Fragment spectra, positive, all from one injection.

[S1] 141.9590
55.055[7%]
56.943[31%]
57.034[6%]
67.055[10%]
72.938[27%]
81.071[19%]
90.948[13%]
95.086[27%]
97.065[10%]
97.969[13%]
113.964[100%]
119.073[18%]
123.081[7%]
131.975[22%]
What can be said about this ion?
Likely iron adduct ion: FeC3H4NO2+. RT = 8.2 min

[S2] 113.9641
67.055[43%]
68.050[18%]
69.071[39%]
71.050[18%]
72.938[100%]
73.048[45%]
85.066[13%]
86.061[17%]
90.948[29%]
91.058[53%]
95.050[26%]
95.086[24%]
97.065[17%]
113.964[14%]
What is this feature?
Likely iron adduct ion: FeC2H4NO+. A better scan would help confirm this. RT = 8.4 min

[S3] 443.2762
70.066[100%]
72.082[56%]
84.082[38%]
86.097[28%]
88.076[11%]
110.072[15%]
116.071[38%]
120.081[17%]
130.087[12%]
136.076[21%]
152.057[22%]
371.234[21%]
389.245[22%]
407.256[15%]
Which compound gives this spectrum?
Neutral losses: 2 H2O to 407.256, 3 H2O to 389.245. Small ions: 120.081 C8H10N+, 116.071 C5H10NO2+, 88.076 C4H10NO+, 86.097 C5H12N+, 84.082 C5H10N+, 72.082 C4H10N+, 70.066 C4H8N+. RT = 8.3 min

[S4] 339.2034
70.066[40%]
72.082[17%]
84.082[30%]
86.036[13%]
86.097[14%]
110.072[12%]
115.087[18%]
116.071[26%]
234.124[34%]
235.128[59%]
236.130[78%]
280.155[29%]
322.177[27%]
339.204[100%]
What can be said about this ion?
C16H27N4O4+; most likely C16H26N4O4 as [M+H]+. No structure assigned. RT = 8.3 min.
Peaks: 339.204 C16H27N4O4+ precursor | 322.177 C16H24N3O4+ loss of NH3 | 280.155 C15H22NO4+ loss of CH5N3 | 236.130 C13H18NO3+ | 234.124 C12H16N3O2+ | 116.071 C5H10NO2+ | 115.087 C5H11N2O+ | 110.072 C5H8N3+ | 86.097 C5H12N+ | 84.082 C5H10N+ | 72.082 C4H10N+ | 70.066 C4H8N+

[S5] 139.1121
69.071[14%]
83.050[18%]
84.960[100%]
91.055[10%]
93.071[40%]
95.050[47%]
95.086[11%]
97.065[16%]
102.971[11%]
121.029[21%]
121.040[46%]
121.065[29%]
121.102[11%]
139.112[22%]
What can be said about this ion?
Ion formula C9H15O+; adduct and structure open. RT = 8.3 min

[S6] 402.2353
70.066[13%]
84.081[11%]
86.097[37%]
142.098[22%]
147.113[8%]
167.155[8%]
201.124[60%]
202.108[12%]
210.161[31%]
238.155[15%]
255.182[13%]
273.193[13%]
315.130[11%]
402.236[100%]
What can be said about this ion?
C17H32N5O6+; most likely C17H31N5O6 as [M+H]+. No structure assigned. A better scan would help confirm this. RT = 8.4 min.
Peaks: 402.236 C17H32N5O6+ precursor | 315.130 C12H19N4O6+ loss of C5H13N | 273.193 C12H25N4O3+ | 255.182 C12H23N4O2+ | 238.155 C12H20N3O2+ | 210.161 C11H20N3O+ | 202.108 C9H16NO4+ | 201.124 C9H17N2O3+ | 167.155 C10H19N2+ | 147.113 C6H15N2O2+ | 142.098 C6H12N3O+ | 86.097 C5H12N+ | 84.081 C5H10N+ | 70.066 C4H8N+

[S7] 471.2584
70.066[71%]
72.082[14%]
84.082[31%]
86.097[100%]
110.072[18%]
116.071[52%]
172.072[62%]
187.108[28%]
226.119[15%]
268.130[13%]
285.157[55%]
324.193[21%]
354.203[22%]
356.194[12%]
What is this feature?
Small ions: 172.072 C6H10N3O3+, 116.071 C5H10NO2+, 86.097 C5H12N+, 84.082 C5H10N+, 72.082 C4H10N+, 70.066 C4H8N+. RT = 8.3 min

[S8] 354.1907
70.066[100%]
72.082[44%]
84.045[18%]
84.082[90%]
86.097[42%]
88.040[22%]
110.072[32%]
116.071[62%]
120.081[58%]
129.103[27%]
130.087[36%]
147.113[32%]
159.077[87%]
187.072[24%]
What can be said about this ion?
Small ions: 159.077 C6H11N2O3+, 147.113 C6H15N2O2+, 120.081 C8H10N+, 116.071 C5H10NO2+, 88.040 C3H6NO2+, 86.097 C5H12N+, 84.082 C5H10N+, 84.045 C4H6NO+, 72.082 C4H10N+, 70.066 C4H8N+. RT = 8.3 min

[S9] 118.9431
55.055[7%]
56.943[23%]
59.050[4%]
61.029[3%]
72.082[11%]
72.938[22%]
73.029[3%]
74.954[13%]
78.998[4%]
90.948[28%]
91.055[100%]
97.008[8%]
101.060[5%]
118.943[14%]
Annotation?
Likely iron adduct ion: FeCH3O3+. RT = 8.3 min

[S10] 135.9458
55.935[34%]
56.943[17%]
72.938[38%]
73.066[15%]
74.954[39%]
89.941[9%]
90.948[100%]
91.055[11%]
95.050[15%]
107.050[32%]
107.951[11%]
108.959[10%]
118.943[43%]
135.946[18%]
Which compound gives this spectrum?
Reads as inorganic or metal-containing ion. RT = 8.3 min

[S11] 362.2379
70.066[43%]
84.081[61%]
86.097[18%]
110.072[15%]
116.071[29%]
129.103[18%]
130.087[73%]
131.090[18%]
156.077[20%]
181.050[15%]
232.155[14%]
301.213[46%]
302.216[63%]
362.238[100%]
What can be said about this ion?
Ion formula probably C17H33N2O6+. The selected precursor is its M+1 isotope peak. RT = 8.3 min

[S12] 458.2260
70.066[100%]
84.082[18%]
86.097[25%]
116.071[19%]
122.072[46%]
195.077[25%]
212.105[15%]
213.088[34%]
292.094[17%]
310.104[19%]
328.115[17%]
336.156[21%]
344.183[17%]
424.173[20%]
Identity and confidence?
C19H32N5O8+; most likely C19H31N5O8 as [M+H]+. No structure assigned. A better scan would help confirm this. RT = 8.3 min.
Peaks: 344.183 C15H26N3O6+ | 336.156 C16H22N3O5+ | 328.115 C13H18N3O7+ | 310.104 C13H16N3O6+ | 213.088 C9H13N2O4+ | 195.077 C9H11N2O3+ | 122.072 C6H8N3+ | 116.071 C5H10NO2+ | 86.097 C5H12N+ | 84.082 C5H10N+ | 70.066 C4H8N+

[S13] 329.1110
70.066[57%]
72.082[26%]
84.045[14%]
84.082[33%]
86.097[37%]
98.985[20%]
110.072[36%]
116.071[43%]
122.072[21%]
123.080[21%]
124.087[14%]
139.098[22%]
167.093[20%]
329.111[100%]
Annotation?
Small ions: 139.098 C6H11N4+, 124.087 C6H10N3+, 122.072 C6H8N3+, 116.071 C5H10NO2+, 86.097 C5H12N+, 84.082 C5H10N+, 84.045 C4H6NO+, 72.082 C4H10N+, 70.066 C4H8N+. RT = 8.3 min

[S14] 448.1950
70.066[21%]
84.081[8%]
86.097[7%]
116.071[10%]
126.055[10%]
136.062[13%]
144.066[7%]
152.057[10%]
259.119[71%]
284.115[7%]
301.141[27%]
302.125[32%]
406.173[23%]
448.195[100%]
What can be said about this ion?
Ion formula probably C19H26N7O6+. Likely class: Carboxylic acids and derivatives. RT = 8.3 min.
Ranked candidates for C19H25N7O6 [M+H]+: NC1=NC2NCC(CNc3ccc(C(=O)NC(CCC(=O)O)C(=O)O)cc3)NC2C(=O)N1 32% | something else 68%
Peaks: 448.195 C19H26N7O6+ precursor | 406.173 C18H24N5O6+ loss of CH2N2 | 302.125 C14H16N5O3+ | 152.057 C5H6N5O+ | 144.066 C6H10NO3+ | 126.055 C6H8NO2+ | 116.071 C5H10NO2+ | 86.097 C5H12N+ | 84.081 C5H10N+ | 70.066 C4H8N+

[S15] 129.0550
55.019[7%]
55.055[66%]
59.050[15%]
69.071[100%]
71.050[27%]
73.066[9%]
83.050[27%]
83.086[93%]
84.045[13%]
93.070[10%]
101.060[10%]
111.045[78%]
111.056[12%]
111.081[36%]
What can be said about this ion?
C6H9O3+; most likely C6H8O3 as [M+H]+. No structure assigned. RT = 8.2 min.
Peaks: 111.045 C6H7O2+ loss of H2O | 101.060 C5H9O2+ loss of CO | 83.050 C5H7O+ loss of CH2O2 | 73.066 C4H9O+ loss of C2O2 | 71.050 C4H7O+ loss of C2H2O2 | 59.050 C3H7O+ loss of C3H2O2 | 55.055 C4H7+ loss of C2H2O3 | 55.019 C3H3O+ loss of C3H6O2

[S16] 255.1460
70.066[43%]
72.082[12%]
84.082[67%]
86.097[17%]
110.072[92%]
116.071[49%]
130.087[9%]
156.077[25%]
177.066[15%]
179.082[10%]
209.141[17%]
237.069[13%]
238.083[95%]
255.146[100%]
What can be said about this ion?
Ion formula probably C11H19N4O3+. Likely class: Carboxylic acids and derivatives. RT = 8.3 min.
Ranked candidates for C11H18N4O3 [M+H]+: histidyl-dl-valine, CC(C)C(NC(=O)C(N)Cc1cnc[nH]1)C(=O)O 12% | something else 88%
Peaks: 255.146 C11H19N4O3+ precursor | 209.141 C10H17N4O+ loss of CH2O2 | 179.082 C9H11N2O2+ loss of C2H8N2O | 177.066 C9H9N2O2+ loss of C2H10N2O | 156.077 C6H10N3O2+ loss of C5H9NO | 130.087 C6H12NO2+ | 116.071 C5H10NO2+ | 110.072 C5H8N3+ | 86.097 C5H12N+ | 84.082 C5H10N+ | 72.082 C4H10N+ | 70.066 C4H8N+

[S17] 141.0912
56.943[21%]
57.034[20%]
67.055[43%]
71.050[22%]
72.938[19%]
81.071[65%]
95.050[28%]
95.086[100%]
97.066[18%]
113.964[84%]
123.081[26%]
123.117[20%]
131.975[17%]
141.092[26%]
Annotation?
C8H13O2+; most likely C8H12O2 as [M+H]+. No structure assigned. RT = 8.4 min.
Peaks: 141.092 C8H13O2+ precursor | 123.081 C8H11O+ loss of H2O | 97.066 C6H9O+ loss of C2H4O | 95.086 C7H11+ loss of CH2O2 | 95.050 C6H7O+ loss of C2H6O | 81.071 C6H9+ loss of C2H4O2 | 71.050 C4H7O+ loss of C4H6O | 67.055 C5H7+ loss of C3H6O2 | 57.034 C3H5O+ loss of C5H8O

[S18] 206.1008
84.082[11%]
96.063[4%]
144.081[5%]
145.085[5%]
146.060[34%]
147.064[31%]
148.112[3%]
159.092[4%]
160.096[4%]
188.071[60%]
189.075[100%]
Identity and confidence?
Ion formula C11H13N2O2+; adduct and structure open. The selected precursor is its M+1 isotope peak. RT = 8.3 min

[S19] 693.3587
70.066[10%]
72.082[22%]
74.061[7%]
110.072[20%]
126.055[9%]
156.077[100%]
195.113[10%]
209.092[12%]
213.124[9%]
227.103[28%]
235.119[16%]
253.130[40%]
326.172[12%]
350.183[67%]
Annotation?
Ion formula probably C31H49N8O10+. RT = 8.3 min.
Peaks: 326.172 C15H24N3O5+ | 227.103 C10H15N2O4+ | 213.124 C10H17N2O3+ | 209.092 C10H13N2O3+ | 195.113 C10H15N2O2+ | 156.077 C6H10N3O2+ | 126.055 C6H8NO2+ | 110.072 C5H8N3+ | 74.061 C3H8NO+ | 72.082 C4H10N+ | 70.066 C4H8N+

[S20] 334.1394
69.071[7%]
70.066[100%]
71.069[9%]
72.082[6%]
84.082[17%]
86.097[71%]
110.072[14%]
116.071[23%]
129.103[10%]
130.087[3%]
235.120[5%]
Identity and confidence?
Small ions: 116.071 C5H10NO2+, 110.072 C5H8N3+, 86.097 C5H12N+, 84.082 C5H10N+, 72.082 C4H10N+, 70.066 C4H8N+, 69.071 C5H9+. Ranked ion formulas (unconfirmed): C16H20N3O5+, score 0.09. RT = 8.2 min

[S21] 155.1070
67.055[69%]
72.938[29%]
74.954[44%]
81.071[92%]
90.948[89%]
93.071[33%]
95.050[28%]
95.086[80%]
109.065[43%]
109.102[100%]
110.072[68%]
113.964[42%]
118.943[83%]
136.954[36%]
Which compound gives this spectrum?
C9H15O2+; most likely C9H14O2 as [M+H]+. No structure assigned. RT = 8.2 min.
Peaks: 109.102 C8H13+ loss of CH2O2 | 109.065 C7H9O+ loss of C2H6O | 95.086 C7H11+ loss of C2H4O2 | 95.050 C6H7O+ loss of C3H8O | 93.071 C7H9+ loss of C2H6O2 | 81.071 C6H9+ loss of C3H6O2 | 67.055 C5H7+ loss of C4H8O2

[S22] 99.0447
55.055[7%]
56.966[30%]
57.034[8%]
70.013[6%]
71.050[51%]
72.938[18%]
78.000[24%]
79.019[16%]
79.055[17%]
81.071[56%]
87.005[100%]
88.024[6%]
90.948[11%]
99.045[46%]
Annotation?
Ion formula probably C5H7O2+. Some main peaks are unassigned, so the spectrum may be mixed. RT = 8.3 min

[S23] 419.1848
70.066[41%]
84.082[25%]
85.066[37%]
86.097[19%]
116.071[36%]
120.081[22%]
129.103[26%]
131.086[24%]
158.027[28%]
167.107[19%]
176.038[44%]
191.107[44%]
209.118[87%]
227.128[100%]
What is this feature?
Ranked ion formulas (unconfirmed): C18H31N2O7S+, score 0.62. Assuming C18H31N2O7S+: assigned ions: 227.128 C12H19O4+, 209.118 C12H17O3+, 191.107 C12H15O2+, 176.038 C6H10NO3S+, 167.107 C10H15O2+, 158.027 C6H8NO2S+, 131.086 C10H11+, 129.103 C6H13N2O+, 120.081 C8H10N+, 116.071 C5H10NO2+, 86.097 C5H12N+, 85.066 C5H9O+, 84.082 C5H10N+, 70.066 C4H8N+. RT = 8.4 min

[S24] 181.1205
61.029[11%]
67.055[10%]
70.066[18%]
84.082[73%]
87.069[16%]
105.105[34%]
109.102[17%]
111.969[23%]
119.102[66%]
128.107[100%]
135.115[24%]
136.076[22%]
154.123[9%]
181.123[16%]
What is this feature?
Neutral losses: CH2O2 to 135.115. Small ions: 109.102 C8H13+, 61.029 C2H5O2+. RT = 8.3 min

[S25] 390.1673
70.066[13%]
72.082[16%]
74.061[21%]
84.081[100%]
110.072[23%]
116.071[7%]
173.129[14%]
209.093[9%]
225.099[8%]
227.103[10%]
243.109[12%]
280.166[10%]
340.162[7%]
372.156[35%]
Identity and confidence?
Ranked ion formulas (unconfirmed): C19H24N3O6+, score 0.67. If right, neutral C19H23N3O6, [M+H]+. Assuming C19H24N3O6+: main product ions: 372.156 C19H22N3O5+, 227.103 C10H15N2O4+, 209.093 C10H13N2O3+, 173.129 C8H17N2O2+, 116.071 C5H10NO2+, 110.072 C5H8N3+, 84.081 C5H10N+, 74.061 C3H8NO+, 72.082 C4H10N+, 70.066 C4H8N+. RT = 8.3 min

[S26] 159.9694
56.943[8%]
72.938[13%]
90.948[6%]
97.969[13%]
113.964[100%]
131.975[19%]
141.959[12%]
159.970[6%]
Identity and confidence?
Reads as inorganic or metal-containing ion. RT = 8.4 min

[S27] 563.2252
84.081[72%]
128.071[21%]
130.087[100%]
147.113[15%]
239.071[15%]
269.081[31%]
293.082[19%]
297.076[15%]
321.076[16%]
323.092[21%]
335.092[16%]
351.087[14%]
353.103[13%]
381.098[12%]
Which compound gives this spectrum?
C27H35N2O11+; most likely C27H34N2O11 as [M+H]+. No structure assigned. RT = 8.3 min.
Peaks: 353.103 C20H17O6+ | 323.092 C19H15O5+ | 297.076 C17H13O5+ | 293.082 C18H13O4+ | 269.081 C16H13O4+ | 239.071 C15H11O3+ | 147.113 C6H15N2O2+ | 130.087 C6H12NO2+ | 128.071 C6H10NO2+ | 84.081 C5H10N+

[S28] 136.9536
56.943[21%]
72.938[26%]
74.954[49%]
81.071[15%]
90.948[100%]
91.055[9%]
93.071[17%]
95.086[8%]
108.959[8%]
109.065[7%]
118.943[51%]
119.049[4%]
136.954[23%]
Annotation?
Reads as inorganic or metal-containing ion. RT = 8.3 min

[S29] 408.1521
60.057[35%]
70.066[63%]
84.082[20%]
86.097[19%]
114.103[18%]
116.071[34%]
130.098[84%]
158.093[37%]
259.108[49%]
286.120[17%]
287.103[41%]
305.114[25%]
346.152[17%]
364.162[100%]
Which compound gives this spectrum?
Neutral losses: CO2 to 364.162. Small ions: 158.093 C6H12N3O2+, 130.098 C5H12N3O+, 116.071 C5H10NO2+, 114.103 C5H12N3+, 86.097 C5H12N+, 84.082 C5H10N+, 70.066 C4H8N+. Ranked ion formulas (unconfirmed): C17H22N5O7+, score 0.25. RT = 8.3 min

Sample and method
Species: Mus musculus
MS platform: Q-Exactive
Study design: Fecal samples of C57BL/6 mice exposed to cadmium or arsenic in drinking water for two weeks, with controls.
Run details: material: feces; medium: drinking water; strain: C57BL/6; method: nanoLC Q-Exactive positive DDA; time: 2 weeks exposure
Study: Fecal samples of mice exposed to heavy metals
